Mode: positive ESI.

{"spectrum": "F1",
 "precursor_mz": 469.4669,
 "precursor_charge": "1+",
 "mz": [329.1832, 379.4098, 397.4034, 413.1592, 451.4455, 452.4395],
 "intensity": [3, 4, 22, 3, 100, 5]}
Tentative composition C30H61O3+. A better scan would help confirm this. tR 67.5 min.

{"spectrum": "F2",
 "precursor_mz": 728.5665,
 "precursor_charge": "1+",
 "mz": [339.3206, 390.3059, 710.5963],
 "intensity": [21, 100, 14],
 "label": ["", "C24H40NO3+", ""]}
Tentatively the lipid PE 36:1 (C41H80NO8P, [M+H-H2O]+). A better scan would help confirm this. tR 65.6 min.

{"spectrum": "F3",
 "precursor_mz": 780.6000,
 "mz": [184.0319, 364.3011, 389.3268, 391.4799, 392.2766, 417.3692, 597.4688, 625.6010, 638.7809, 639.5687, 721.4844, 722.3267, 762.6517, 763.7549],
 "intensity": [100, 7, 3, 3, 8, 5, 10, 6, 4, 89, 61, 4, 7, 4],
 "label": ["", "", "", "", "", "", "C35H66O5P+", "C43H77O2+", "", "", "", "", "", ""]}
Tentative composition C45H83NO7P+. tR 63.3 min.

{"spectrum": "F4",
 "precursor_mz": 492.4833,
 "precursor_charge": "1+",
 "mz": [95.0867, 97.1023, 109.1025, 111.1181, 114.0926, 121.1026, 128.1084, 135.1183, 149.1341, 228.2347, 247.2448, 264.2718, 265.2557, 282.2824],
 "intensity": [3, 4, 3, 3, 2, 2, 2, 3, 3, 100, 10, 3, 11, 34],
 "label": ["", "", "", "", "", "", "", "", "", "C14H30NO+", "C18H31+", "", "C18H33O+", "C18H36NO+"]}
Ion C32H62NO2+, likely [M+H]+ of C32H61NO2; structure open. Likely class: Fatty Acyls. tR 66.4 min.
Possible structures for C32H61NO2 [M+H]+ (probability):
  CCCCCCCCC=CCCCCCCCC(=O)NC(=O)CCCCCCCCCCCCC (in silico) 20%
  other 80%

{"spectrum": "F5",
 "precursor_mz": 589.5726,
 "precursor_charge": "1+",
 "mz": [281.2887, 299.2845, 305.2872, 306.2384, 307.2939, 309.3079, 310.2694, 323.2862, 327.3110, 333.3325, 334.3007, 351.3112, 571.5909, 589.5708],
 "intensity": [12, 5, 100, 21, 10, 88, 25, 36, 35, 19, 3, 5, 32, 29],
 "label": ["C19H37O+", "", "C21H37O+", "", "", "", "", "", "", "C22H41N2+", "", "", "", "C38H73N2O2+ (precursor)"]}
Ion C38H73N2O2+, likely [M+H]+ of C38H72N2O2; structure open. Likely class: Fatty Acyls. A better scan would help confirm this. tR 66.5 min.
Possible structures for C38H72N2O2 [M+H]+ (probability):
  CCCCCC=CCC=CCCCCCCCC(=O)NCCNC(=O)CCCCCCCCCCCCCCCCC (in silico) 17%
  other 83%

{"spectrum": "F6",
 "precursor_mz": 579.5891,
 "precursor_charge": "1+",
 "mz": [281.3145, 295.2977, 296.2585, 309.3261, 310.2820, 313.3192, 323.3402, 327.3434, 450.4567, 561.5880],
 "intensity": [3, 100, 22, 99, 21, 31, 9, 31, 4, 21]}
The ion is C37H75N2O2+. A better scan would help confirm this. tR 67.5 min.

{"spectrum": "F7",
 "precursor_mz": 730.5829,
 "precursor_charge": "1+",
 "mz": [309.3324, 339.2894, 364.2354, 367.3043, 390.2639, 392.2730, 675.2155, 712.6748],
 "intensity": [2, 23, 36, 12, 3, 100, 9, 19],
 "label": ["", "C21H39O3+", "", "", "", "", "", ""]}
Tentative composition C41H81NO7P+. tR 67.6 min.

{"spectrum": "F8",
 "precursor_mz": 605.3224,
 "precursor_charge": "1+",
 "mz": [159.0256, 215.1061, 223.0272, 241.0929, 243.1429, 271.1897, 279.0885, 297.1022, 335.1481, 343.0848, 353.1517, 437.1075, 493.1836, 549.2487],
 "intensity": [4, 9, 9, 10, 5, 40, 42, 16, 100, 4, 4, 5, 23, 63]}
The ion is C33H51O6P2+. A better scan would help confirm this. tR 64.9 min.

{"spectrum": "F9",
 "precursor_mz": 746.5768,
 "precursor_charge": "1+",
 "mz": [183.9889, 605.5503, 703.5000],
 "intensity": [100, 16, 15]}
Tentative composition C41H81NO8P+. tR 63.7 min.

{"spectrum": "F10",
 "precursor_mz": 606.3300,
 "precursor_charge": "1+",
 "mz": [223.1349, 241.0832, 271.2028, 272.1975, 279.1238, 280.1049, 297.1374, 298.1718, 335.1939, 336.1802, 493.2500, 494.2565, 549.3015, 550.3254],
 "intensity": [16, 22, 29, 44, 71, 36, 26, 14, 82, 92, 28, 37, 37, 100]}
Tentative composition C33H51O6P2+. What was isolated is the M+1 isotope of that ion. tR 62.2 min.

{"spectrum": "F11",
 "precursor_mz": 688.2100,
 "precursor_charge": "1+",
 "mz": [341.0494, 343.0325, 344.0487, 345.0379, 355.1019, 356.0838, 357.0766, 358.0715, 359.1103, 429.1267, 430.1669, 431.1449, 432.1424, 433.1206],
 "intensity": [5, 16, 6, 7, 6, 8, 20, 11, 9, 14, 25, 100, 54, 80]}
Candidate ion formulas, none certain: C29H38NO18+ (score 0.28, explains 93%); C36H34NO13+ (score 0.10, explains 93%). tR 67.2 min.

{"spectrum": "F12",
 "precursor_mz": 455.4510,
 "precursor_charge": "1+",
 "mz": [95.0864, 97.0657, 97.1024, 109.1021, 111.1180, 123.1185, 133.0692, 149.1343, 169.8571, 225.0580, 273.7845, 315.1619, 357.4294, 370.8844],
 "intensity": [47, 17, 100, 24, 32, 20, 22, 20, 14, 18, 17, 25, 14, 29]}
Candidate ion formulas, none certain: C29H59O3+ (score 0.26, explains 60%). Low-mass fragments fit 111.1180 C8H15+, 97.1024 C7H13+. tR 66.5 min.

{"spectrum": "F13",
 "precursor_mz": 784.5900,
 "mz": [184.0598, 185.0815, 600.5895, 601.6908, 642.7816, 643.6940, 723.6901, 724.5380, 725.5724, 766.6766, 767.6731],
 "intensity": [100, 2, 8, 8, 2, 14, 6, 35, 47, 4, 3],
 "label": ["C6H11NNaO4+", "", "", "", "", "", "", "C39H76NNaO7P+", "", "", ""]}
Tentatively the lipid PC 34:0 (C42H84NO8P, [M+Na]+). This ion alone may not settle the call. tR 65.1 min.

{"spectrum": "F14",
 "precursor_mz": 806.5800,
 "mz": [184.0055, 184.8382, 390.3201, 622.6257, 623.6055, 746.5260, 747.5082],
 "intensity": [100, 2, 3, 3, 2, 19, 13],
 "label": ["", "", "", "", "", "C43H73NO7P+", "C43H72O8P+"]}
Tentatively the lipid PC 38:6 (C46H80NO8P, [M+H]+). A better scan would help confirm this. tR 62.2 min.

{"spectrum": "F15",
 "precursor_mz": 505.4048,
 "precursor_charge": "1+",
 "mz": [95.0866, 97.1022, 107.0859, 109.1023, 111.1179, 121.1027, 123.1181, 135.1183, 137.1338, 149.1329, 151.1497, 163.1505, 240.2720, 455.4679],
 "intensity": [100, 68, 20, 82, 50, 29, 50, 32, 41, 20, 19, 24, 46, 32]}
Candidate ion formulas, none certain: C30H53N2O4+ (score 0.21, explains 92%). Low-mass fragments fit 163.1505 C12H19+, 111.1179 C8H15+, 97.1022 C7H13+. tR 65.3 min.

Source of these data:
Sample origin: Mus musculus
Mass spectrometer: LTQ Orbitrap Velos
Preparation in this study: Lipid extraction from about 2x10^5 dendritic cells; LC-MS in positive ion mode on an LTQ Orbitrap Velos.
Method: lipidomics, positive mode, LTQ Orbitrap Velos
Treatment: West Nile virus wild type (WNV-NY)
Material: dendritic cells
Time: 12 h
Title: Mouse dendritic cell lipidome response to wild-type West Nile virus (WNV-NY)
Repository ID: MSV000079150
